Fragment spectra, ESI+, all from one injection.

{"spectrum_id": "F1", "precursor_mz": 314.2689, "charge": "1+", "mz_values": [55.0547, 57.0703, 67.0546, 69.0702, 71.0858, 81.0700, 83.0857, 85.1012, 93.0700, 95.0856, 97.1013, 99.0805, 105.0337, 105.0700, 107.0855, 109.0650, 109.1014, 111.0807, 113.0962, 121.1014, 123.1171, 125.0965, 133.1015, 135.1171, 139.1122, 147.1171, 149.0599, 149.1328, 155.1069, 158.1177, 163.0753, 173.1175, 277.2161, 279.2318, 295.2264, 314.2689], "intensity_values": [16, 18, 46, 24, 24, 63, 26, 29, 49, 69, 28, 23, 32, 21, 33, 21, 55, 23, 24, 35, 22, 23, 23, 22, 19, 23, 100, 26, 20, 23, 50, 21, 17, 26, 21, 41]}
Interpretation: Ion formula C18H36NO3+; adduct and structure open. Estimated probability 1.00. Observed at 247 s.
Annotated peaks: m/z 314.2689 C18H36NO3+ (precursor) | m/z 279.2318 C18H31O2+ loss of H2O + NH3 | m/z 173.1175 C9H17O3+ loss of C9H19N | m/z 158.1177 C8H16NO2+ loss of C10H20O | m/z 155.1069 C9H15O2+ loss of C9H21NO | m/z 149.1328 C11H17+ loss of C7H19NO3 | m/z 147.1171 C11H15+ loss of C7H21NO3 | m/z 139.1122 C9H15O+ loss of C9H21NO2 | m/z 135.1171 C10H15+ loss of C8H21NO3 | m/z 133.1015 C10H13+ loss of C8H23NO3 | m/z 125.0965 C8H13O+ loss of C10H23NO2 | m/z 123.1171 C9H15+ loss of C9H21NO3 | m/z 121.1014 C9H13+ loss of C9H23NO3 | m/z 113.0962 C7H13O+ | m/z 111.0807 C7H11O+ | m/z 109.1014 C8H13+ | m/z 109.0650 C7H9O+ | m/z 107.0855 C8H11+ | m/z 105.0700 C8H9+ | m/z 105.0337 C7H5O+ | m/z 99.0805 C6H11O+ | m/z 97.1013 C7H13+ | m/z 95.0856 C7H11+ | m/z 93.0700 C7H9+ | m/z 85.1012 C6H13+ | m/z 83.0857 C6H11+ | m/z 81.0700 C6H9+ | m/z 71.0858 C5H11+ | m/z 69.0702 C5H9+ | m/z 67.0546 C5H7+ | m/z 57.0703 C4H9+ | m/z 55.0547 C4H7+

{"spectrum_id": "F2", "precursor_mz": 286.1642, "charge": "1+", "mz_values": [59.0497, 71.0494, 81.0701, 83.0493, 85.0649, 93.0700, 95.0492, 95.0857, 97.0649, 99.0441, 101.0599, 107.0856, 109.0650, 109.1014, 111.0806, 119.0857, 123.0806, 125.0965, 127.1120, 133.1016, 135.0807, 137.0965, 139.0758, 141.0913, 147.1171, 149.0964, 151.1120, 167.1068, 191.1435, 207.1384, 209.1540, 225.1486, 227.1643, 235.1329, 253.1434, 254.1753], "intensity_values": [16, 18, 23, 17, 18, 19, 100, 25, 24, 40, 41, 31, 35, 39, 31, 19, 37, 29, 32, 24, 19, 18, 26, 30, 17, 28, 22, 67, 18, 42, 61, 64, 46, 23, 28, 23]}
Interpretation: Ion formula probably C14H24NO5+. This scan alone may not settle the call. Estimated probability 0.64. Observed at 167 s.
Annotated peaks: m/z 227.1643 C13H23O3+ loss of CHNO2 | m/z 225.1486 C13H21O3+ loss of CH3NO2 | m/z 209.1540 C13H21O2+ loss of CH3NO3 | m/z 207.1384 C13H19O2+ loss of CH5NO3 | m/z 191.1435 C13H19O+ loss of CH5NO4 | m/z 167.1068 C10H15O2+ loss of C4H9NO3 | m/z 151.1120 C10H15O+ loss of C4H9NO4 | m/z 149.0964 C10H13O+ loss of C4H11NO4 | m/z 147.1171 C11H15+ loss of C3H9NO5 | m/z 141.0913 C8H13O2+ loss of C6H11NO3 | m/z 139.0758 C8H11O2+ loss of C6H13NO3 | m/z 137.0965 C9H13O+ loss of C5H11NO4 | m/z 135.0807 C9H11O+ loss of C5H13NO4 | m/z 133.1016 C10H13+ loss of C4H11NO5 | m/z 127.1120 C8H15O+ loss of C6H9NO4 | m/z 125.0965 C8H13O+ loss of C6H11NO4 | m/z 123.0806 C8H11O+ loss of C6H13NO4 | m/z 119.0857 C9H11+ loss of C5H13NO5 | m/z 111.0806 C7H11O+ loss of C7H13NO4 | m/z 109.1014 C8H13+ loss of C6H11NO5 | m/z 109.0650 C7H9O+ loss of C7H15NO4 | m/z 107.0856 C8H11+ loss of C6H13NO5 | m/z 101.0599 C5H9O2+ loss of C9H15NO3 | m/z 99.0441 C5H7O2+ loss of C9H17NO3 | m/z 97.0649 C6H9O+ loss of C8H15NO4 | m/z 95.0857 C7H11+ loss of C7H13NO5 | m/z 95.0492 C6H7O+ loss of C8H17NO4 | m/z 93.0700 C7H9+ loss of C7H15NO5 | m/z 85.0649 C5H9O+ | m/z 83.0493 C5H7O+ | m/z 81.0701 C6H9+ | m/z 71.0494 C4H7O+ | m/z 59.0497 C3H7O+

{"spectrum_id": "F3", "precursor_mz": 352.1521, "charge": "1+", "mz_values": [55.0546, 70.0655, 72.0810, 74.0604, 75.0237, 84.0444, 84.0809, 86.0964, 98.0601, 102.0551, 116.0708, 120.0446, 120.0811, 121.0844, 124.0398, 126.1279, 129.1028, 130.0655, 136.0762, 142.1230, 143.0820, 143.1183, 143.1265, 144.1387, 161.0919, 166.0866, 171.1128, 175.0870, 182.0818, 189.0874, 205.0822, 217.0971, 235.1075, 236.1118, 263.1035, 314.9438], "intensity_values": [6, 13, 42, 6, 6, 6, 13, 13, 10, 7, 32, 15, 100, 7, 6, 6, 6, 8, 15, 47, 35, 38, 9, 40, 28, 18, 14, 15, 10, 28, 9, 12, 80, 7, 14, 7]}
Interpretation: Ion formula probably C16H22N3O6+. This scan alone may not settle the call. Estimated probability 0.57. Observed at 77 s.
Annotated peaks: m/z 263.1035 C13H15N2O4+ loss of C3H7NO2 | m/z 235.1075 C12H15N2O3+ loss of C4H7NO3 | m/z 217.0971 C12H13N2O2+ loss of C4H9NO4 | m/z 205.0822 C7H13N2O5+ loss of C9H9NO | m/z 189.0874 C7H13N2O4+ loss of C9H9NO2 | m/z 182.0818 C9H12NO3+ loss of C7H10N2O3 | m/z 175.0870 C10H11N2O+ loss of C6H11NO5 | m/z 171.1128 C8H15N2O2+ loss of C8H7NO4 | m/z 166.0866 C9H12NO2+ loss of C7H10N2O4 | m/z 161.0919 C6H13N2O3+ loss of C10H9NO3 | m/z 144.1387 C8H18NO+ | m/z 143.1183 C7H15N2O+ | m/z 143.0820 C6H11N2O2+ | m/z 142.1230 C8H16NO+ | m/z 136.0762 C8H10NO+ | m/z 130.0655 C9H8N+ | m/z 129.1028 C6H13N2O+ | m/z 126.1279 C8H16N+ | m/z 124.0398 C6H6NO2+ | m/z 120.0811 C8H10N+ | m/z 120.0446 C7H6NO+ | m/z 116.0708 C5H10NO2+ | m/z 102.0551 C4H8NO2+ | m/z 98.0601 C5H8NO+ | m/z 86.0964 C5H12N+ | m/z 84.0809 C5H10N+ | m/z 84.0444 C4H6NO+ | m/z 74.0604 C3H8NO+ | m/z 72.0810 C4H10N+ | m/z 70.0655 C4H8N+ | m/z 55.0546 C4H7+
Possible structures for C16H21N3O6 [M+H]+ (probability): Asp-Phe-Ala, CC(NC(=O)C(Cc1ccccc1)NC(=O)C(N)CC(=O)O)C(=O)O, p=0.35 | something else, p=0.65

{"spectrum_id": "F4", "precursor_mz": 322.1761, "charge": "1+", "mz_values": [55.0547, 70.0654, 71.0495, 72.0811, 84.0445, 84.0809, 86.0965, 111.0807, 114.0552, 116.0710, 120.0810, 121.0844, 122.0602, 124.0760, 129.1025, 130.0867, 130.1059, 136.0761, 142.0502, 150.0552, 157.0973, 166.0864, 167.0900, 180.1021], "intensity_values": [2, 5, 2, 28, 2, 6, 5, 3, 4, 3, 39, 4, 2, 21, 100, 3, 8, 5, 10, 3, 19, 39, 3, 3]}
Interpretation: Tentatively Val-Gly-Phe, CC(C)C(N)C(=O)NCC(=O)NC(Cc1ccccc1)C(=O)O or a related isomer (C16H23N3O4, [M+H]+). Likely class: Polypeptides. Estimated probability 0.65. Observed at 148 s.
Annotated peaks: m/z 166.0864 C9H12NO2+ loss of C7H12N2O2 | m/z 157.0973 C7H13N2O2+ loss of C9H11NO2 | m/z 142.0502 C6H8NO3+ loss of C10H16N2O | m/z 136.0761 C8H10NO+ loss of C8H14N2O3 | m/z 129.1025 C6H13N2O+ loss of C10H11NO3 | m/z 124.0760 C7H10NO+ loss of C9H14N2O3 | m/z 120.0810 C8H10N+ | m/z 114.0552 C5H8NO2+ | m/z 86.0965 C5H12N+ | m/z 84.0809 C5H10N+ | m/z 72.0811 C4H10N+ | m/z 70.0654 C4H8N+
Possible structures for C16H23N3O4 [M+H]+ (probability): Val-Gly-Phe, CC(C)C(N)C(=O)NCC(=O)NC(Cc1ccccc1)C(=O)O, p=0.65 | something else, p=0.35

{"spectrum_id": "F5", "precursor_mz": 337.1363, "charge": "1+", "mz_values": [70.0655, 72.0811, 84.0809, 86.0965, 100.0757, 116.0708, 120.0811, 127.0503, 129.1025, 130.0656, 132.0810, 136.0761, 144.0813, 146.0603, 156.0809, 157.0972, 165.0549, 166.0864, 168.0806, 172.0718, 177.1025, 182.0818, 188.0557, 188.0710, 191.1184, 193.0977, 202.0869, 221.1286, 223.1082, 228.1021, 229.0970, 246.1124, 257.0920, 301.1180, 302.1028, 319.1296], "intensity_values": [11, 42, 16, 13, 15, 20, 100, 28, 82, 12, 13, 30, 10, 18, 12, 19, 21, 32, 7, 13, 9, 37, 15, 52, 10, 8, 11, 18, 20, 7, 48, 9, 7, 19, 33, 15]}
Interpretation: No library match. Formula candidates: C14H22N2NaO6+ 0.10. Fragments with one fitting formula: 172.0718 C6H10N3O3+, 157.0972 C7H13N2O2+, 156.0809 C11H10N+, 144.0813 C10H10N+, 136.0761 C8H10NO+, 132.0810 C9H10N+, 130.0656 C9H8N+, 129.1025 C6H13N2O+, 127.0503 C5H7N2O2+, 120.0811 C8H10N+, 116.0708 C5H10NO2+, 100.0757 C5H10NO+, 86.0965 C5H12N+, 84.0809 C5H10N+, 72.0811 C4H10N+, 70.0655 C4H8N+. Observed at 68 s.

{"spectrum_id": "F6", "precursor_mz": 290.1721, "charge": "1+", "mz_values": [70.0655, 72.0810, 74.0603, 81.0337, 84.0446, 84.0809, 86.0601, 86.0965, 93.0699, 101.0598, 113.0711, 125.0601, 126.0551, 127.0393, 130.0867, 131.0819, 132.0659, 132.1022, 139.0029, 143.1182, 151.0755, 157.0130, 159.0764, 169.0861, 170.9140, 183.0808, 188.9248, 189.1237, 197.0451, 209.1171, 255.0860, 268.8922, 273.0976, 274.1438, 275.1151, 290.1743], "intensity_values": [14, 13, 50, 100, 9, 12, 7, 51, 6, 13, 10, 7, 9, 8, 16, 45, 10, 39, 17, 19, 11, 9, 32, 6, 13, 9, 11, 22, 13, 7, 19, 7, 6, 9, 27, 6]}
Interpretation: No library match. No formula scored well. Fragments with one fitting formula: 159.0764 C6H11N2O3+, 143.1182 C7H15N2O+, 132.1022 C6H14NO2+, 132.0659 C5H10NO3+, 131.0819 C5H11N2O2+, 130.0867 C6H12NO2+, 127.0393 C6H7O3+, 126.0551 C6H8NO2+, 125.0601 C7H9O2+, 113.0711 C5H9N2O+, 101.0598 C5H9O2+, 93.0699 C7H9+, 86.0965 C5H12N+, 86.0601 C4H8NO+, 84.0809 C5H10N+, 84.0446 C4H6NO+, 81.0337 C5H5O+, 74.0603 C3H8NO+, 72.0810 C4H10N+, 70.0655 C4H8N+. Observed at 66 s.

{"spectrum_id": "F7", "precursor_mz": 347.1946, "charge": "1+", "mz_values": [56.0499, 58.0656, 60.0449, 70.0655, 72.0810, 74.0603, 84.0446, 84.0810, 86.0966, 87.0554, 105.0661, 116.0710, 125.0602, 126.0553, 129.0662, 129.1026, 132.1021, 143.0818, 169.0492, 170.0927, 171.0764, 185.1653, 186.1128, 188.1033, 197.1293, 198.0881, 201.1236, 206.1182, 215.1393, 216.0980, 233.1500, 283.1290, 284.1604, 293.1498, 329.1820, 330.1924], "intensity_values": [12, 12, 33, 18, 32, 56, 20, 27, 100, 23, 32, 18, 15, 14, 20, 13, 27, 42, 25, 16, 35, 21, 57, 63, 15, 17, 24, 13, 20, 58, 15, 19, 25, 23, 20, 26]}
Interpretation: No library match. No formula scored well. Fragments with one fitting formula: 171.0764 C7H11N2O3+, 170.0927 C7H12N3O2+, 143.0818 C6H11N2O2+, 132.1021 C6H14NO2+, 129.1026 C6H13N2O+, 129.0662 C5H9N2O2+, 126.0553 C6H8NO2+, 125.0602 C7H9O2+, 116.0710 C5H10NO2+, 105.0661 C3H9N2O2+, 87.0554 C3H7N2O+, 86.0966 C5H12N+, 84.0810 C5H10N+, 84.0446 C4H6NO+, 74.0603 C3H8NO+, 72.0810 C4H10N+, 70.0655 C4H8N+, 60.0449 C2H6NO+, 58.0656 C3H8N+, 56.0499 C3H6N+. Observed at 44 s.

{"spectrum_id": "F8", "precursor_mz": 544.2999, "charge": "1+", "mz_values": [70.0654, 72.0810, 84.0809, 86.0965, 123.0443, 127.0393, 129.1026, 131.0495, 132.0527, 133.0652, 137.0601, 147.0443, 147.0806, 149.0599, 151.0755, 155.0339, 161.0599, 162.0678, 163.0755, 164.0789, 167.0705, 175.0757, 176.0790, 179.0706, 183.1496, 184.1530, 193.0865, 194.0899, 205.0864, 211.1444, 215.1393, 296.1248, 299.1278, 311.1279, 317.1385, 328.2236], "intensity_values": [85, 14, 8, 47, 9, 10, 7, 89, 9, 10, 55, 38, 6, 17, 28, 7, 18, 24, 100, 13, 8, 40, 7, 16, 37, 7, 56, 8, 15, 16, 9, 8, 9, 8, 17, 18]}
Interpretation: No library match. No formula scored well. Fragments with one fitting formula: 137.0601 C8H9O2+, 129.1026 C6H13N2O+, 127.0393 C6H7O3+, 123.0443 C7H7O2+, 86.0965 C5H12N+, 84.0809 C5H10N+, 72.0810 C4H10N+, 70.0654 C4H8N+. Observed at 148 s.

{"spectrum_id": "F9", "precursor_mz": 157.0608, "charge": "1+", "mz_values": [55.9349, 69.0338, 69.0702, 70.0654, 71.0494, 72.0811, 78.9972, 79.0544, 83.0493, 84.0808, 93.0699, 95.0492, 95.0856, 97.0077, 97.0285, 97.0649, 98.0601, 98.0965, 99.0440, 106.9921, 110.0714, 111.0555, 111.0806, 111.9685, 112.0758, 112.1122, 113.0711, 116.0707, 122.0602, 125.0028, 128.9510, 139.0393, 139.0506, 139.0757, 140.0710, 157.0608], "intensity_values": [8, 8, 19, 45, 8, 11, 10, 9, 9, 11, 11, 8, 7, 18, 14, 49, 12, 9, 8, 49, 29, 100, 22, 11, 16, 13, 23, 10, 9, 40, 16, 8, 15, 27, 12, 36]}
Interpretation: Ion C6H9N2O3+, likely [M+H]+ of C6H8N2O3; structure open. Observed at 28 s.

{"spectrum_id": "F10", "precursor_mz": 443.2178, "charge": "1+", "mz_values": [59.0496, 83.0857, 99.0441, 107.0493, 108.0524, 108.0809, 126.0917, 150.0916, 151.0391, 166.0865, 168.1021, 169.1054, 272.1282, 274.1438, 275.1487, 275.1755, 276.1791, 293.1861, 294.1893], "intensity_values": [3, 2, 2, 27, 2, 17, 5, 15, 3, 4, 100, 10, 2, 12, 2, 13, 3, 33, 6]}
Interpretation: Ion formula probably C24H31N2O6+. Estimated probability 0.63. Observed at 213 s.
Annotated peaks: m/z 293.1861 C16H25N2O3+ loss of C8H6O3 | m/z 275.1755 C16H23N2O2+ loss of C8H8O4 | m/z 274.1438 C16H20NO3+ loss of C8H11NO3 | m/z 168.1021 C9H14NO2+ | m/z 166.0865 C9H12NO2+ | m/z 150.0916 C9H12NO+ | m/z 126.0917 C7H12NO+ | m/z 108.0809 C7H10N+ | m/z 107.0493 C7H7O+

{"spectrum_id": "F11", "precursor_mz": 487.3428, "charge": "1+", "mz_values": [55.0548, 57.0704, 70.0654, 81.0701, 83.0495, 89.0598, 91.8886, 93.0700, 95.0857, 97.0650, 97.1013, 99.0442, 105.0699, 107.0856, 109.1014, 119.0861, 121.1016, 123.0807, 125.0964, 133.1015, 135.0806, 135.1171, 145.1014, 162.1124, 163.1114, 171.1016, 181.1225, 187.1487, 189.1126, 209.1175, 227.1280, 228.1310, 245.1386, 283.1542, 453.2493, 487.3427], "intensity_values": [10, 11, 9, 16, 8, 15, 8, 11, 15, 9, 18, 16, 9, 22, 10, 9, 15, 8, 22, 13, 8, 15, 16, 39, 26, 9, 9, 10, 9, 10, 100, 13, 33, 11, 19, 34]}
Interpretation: Ion formula probably C30H47O5+. Estimated probability 0.86. Observed at 263 s.
Annotated peaks: m/z 487.3427 C30H47O5+ (precursor) | m/z 283.1542 C15H23O5+ | m/z 245.1386 C12H21O5+ | m/z 227.1280 C12H19O4+ | m/z 209.1175 C12H17O3+ | m/z 189.1126 C9H17O4+ | m/z 187.1487 C14H19+ | m/z 181.1225 C11H17O2+ | m/z 171.1016 C9H15O3+ | m/z 163.1114 C11H15O+ | m/z 145.1014 C11H13+ | m/z 135.1171 C10H15+ | m/z 135.0806 C9H11O+ | m/z 133.1015 C10H13+ | m/z 125.0964 C8H13O+ | m/z 123.0807 C8H11O+ | m/z 121.1016 C9H13+ | m/z 119.0861 C9H11+ | m/z 109.1014 C8H13+ | m/z 107.0856 C8H11+ | m/z 105.0699 C8H9+ | m/z 99.0442 C5H7O2+ | m/z 97.1013 C7H13+ | m/z 97.0650 C6H9O+ | m/z 95.0857 C7H11+ | m/z 93.0700 C7H9+ | m/z 83.0495 C5H7O+ | m/z 81.0701 C6H9+ | m/z 57.0704 C4H9+ | m/z 55.0548 C4H7+

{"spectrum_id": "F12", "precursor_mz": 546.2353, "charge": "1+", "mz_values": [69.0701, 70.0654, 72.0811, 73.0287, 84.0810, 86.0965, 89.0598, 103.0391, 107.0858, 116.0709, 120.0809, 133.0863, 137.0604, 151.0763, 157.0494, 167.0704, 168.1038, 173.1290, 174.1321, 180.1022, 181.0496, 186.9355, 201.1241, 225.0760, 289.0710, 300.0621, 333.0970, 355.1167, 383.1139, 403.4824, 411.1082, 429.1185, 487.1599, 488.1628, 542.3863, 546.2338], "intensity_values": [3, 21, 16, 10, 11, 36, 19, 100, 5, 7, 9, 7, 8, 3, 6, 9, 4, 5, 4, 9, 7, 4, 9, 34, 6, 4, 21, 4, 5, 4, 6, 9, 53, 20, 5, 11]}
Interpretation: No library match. Formula candidates: C28H36NO10+ 0.19. Fragments with one fitting formula: 137.0604 C8H9O2+, 133.0863 C6H13O3+, 120.0809 C8H10N+, 116.0709 C5H10NO2+, 103.0391 C4H7O3+, 89.0598 C4H9O2+, 86.0965 C5H12N+, 84.0810 C5H10N+, 73.0287 C3H5O2+, 72.0811 C4H10N+, 70.0654 C4H8N+. Observed at 172 s.

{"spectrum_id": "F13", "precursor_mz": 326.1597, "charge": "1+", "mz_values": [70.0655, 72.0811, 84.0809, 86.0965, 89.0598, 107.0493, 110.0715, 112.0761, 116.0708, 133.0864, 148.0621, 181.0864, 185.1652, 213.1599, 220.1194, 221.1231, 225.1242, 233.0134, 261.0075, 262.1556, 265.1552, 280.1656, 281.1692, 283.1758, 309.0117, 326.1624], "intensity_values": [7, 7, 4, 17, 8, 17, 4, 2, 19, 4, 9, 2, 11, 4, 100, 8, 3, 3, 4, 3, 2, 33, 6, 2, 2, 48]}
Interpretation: Ion formula probably C16H24NO6+. The call may need more than this one scan. Observed at 117 s.

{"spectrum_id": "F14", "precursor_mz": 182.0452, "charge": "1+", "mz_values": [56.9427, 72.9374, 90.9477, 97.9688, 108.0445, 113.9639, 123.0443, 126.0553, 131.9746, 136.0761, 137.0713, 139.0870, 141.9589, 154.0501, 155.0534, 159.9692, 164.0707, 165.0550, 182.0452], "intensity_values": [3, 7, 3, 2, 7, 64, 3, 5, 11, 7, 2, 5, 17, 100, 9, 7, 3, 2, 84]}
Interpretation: Ion formula probably C8H8NO4+. Estimated probability 0.50. Observed at 32 s.
Annotated peaks: m/z 182.0452 C8H8NO4+ (precursor) | m/z 154.0501 C7H8NO3+ loss of CO | m/z 126.0553 C6H8NO2+ loss of C2O2 | m/z 108.0445 C6H6NO+ loss of C2H2O3

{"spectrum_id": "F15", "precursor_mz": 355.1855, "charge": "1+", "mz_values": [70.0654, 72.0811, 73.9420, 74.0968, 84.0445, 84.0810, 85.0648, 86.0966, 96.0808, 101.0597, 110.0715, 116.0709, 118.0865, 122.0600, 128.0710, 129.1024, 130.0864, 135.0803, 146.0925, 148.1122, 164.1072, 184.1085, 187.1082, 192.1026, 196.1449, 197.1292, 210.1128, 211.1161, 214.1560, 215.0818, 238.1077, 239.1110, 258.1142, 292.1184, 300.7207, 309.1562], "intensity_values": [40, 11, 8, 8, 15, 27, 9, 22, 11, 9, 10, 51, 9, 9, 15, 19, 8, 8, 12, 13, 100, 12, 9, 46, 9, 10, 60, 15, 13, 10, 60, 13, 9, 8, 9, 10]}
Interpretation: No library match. Formula candidates: C17H27N2O6+ 0.09. Fragments with one fitting formula: 164.1072 C10H14NO+, 148.1122 C10H14N+, 146.0925 C5H12N3O2+, 135.0803 C9H11O+, 130.0864 C6H12NO2+, 129.1024 C6H13N2O+, 128.0710 C6H10NO2+, 122.0600 C7H8NO+, 118.0865 C5H12NO2+, 116.0709 C5H10NO2+, 110.0715 C5H8N3+, 101.0597 C5H9O2+, 96.0808 C6H10N+, 86.0966 C5H12N+, 85.0648 C5H9O+, 84.0810 C5H10N+, 84.0445 C4H6NO+, 74.0968 C4H12N+, 72.0811 C4H10N+, 70.0654 C4H8N+. Observed at 114 s.

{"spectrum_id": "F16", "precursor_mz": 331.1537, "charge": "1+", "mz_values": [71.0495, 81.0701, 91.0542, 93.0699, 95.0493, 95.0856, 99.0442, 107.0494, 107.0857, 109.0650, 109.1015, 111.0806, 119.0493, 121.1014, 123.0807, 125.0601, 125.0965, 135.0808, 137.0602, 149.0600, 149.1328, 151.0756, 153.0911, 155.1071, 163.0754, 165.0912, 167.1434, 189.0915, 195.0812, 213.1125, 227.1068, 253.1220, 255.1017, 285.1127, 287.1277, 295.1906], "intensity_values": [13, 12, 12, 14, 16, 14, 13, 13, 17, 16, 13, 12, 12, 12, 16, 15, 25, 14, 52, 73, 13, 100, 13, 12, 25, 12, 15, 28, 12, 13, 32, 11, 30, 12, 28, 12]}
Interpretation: Ion C19H23O5+, likely [M+H]+ of C19H22O5; structure open. Estimated probability 0.89. Observed at 196 s.
Annotated peaks: m/z 287.1277 C17H19O4+ loss of C2H4O | m/z 285.1127 C17H17O4+ loss of C2H6O | m/z 255.1017 C16H15O3+ loss of C3H8O2 | m/z 253.1220 C17H17O2+ loss of C2H6O3 | m/z 227.1068 C15H15O2+ loss of C4H8O3 | m/z 213.1125 C11H17O4+ loss of C8H6O | m/z 195.0812 C14H11O+ loss of C5H12O4 | m/z 189.0915 C12H13O2+ loss of C7H10O3 | m/z 167.1434 C11H19O+ loss of C8H4O4 | m/z 165.0912 C10H13O2+ loss of C9H10O3 | m/z 163.0754 C10H11O2+ loss of C9H12O3 | m/z 155.1071 C9H15O2+ loss of C10H8O3 | m/z 153.0911 C9H13O2+ loss of C10H10O3 | m/z 151.0756 C9H11O2+ loss of C10H12O3 | m/z 149.1328 C11H17+ loss of C8H6O5 | m/z 149.0600 C9H9O2+ loss of C10H14O3 | m/z 137.0602 C8H9O2+ loss of C11H14O3 | m/z 135.0808 C9H11O+ loss of C10H12O4 | m/z 125.0965 C8H13O+ | m/z 125.0601 C7H9O2+ | m/z 123.0807 C8H11O+ | m/z 121.1014 C9H13+ | m/z 119.0493 C8H7O+ | m/z 111.0806 C7H11O+ | m/z 109.1015 C8H13+ | m/z 109.0650 C7H9O+ | m/z 107.0857 C8H11+ | m/z 107.0494 C7H7O+ | m/z 99.0442 C5H7O2+ | m/z 95.0856 C7H11+ | m/z 95.0493 C6H7O+ | m/z 93.0699 C7H9+ | m/z 91.0542 C7H7+ | m/z 81.0701 C6H9+ | m/z 71.0495 C4H7O+

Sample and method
Sample origin: Homo sapiens
MS platform: Q Exactive
Study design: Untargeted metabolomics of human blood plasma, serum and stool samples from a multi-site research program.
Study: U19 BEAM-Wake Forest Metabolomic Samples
